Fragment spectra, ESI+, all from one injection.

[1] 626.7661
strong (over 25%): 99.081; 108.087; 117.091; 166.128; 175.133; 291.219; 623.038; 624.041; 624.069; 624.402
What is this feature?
Low-mass fragments fit 117.091 C6H13O2+, 99.081 C6H11O+. RT 8.6 min.

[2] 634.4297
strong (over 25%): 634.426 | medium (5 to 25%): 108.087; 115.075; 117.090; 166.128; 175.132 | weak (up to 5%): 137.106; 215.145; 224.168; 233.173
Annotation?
Low-mass fragments fit 115.075 C6H11O2+. RT 8.7 min.

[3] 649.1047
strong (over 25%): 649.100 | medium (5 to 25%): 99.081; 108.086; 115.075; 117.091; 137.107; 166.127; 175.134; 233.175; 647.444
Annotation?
Low-mass fragments fit 137.107 C8H13N2+, 99.081 C6H11O+. RT 8.6 min.

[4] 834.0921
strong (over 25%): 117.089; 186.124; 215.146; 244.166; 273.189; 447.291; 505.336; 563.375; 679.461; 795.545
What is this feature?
Not annotated. RT 8.6 min.

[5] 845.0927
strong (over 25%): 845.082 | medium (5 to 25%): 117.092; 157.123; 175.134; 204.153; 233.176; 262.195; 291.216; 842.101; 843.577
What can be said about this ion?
Low-mass fragments fit 157.123 C9H17O2+. RT 8.6 min.

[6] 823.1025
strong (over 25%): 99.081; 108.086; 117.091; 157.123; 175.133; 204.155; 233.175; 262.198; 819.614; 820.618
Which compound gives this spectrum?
Low-mass fragments fit 157.123 C9H17O2+, 99.081 C6H11O+. RT 8.6 min.

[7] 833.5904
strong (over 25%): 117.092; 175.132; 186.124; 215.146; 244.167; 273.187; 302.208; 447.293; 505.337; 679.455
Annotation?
Low-mass fragments fit 117.092 C6H13O2+. RT 8.6 min.

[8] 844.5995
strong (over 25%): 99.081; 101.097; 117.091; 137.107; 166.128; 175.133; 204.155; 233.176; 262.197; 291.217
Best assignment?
Low-mass fragments fit 137.107 C8H13N2+, 117.091 C6H13O2+, 101.097 C6H13O+, 99.081 C6H11O+. RT 8.6 min.

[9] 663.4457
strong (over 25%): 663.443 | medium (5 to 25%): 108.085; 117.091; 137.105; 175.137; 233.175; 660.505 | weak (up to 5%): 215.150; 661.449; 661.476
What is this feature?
Unknown. RT 8.6 min.

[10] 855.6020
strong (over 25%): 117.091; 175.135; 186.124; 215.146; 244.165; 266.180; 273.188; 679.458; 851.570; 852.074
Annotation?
Low-mass fragments fit 117.091 C6H13O2+. RT 8.6 min.

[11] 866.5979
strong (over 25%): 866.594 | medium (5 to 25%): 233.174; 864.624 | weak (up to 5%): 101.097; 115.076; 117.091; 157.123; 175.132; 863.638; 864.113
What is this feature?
Low-mass fragments fit 157.123 C9H17O2+, 117.091 C6H13O2+, 101.097 C6H13O+. RT 8.5 min.

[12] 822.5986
strong (over 25%): 99.081 [C6H11O+]; 108.087; 115.076 [C6H11O2+]; 117.092 [C6H13O2+]; 137.107; 175.133 [C9H19O3+]; 204.154; 233.176 [C12H25O4+]; 262.197; 291.217 [C15H31O5+]
What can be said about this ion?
Ion formula probably C47H85NO8P+. RT 8.6 min.

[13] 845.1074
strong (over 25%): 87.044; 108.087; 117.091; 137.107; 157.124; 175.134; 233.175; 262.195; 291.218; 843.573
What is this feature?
Low-mass fragments fit 137.107 C8H13N2+, 87.044 C4H7O2+. RT 8.6 min.

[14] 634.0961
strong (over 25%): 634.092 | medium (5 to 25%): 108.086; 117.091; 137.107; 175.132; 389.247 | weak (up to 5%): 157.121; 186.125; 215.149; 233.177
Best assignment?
Low-mass fragments fit 137.107 C8H13N2+, 117.091 C6H13O2+. RT 8.6 min.

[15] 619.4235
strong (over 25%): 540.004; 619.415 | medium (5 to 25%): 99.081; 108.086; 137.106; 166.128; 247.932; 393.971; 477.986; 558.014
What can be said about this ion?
Low-mass fragments fit 99.081 C6H11O+. RT 8.7 min.
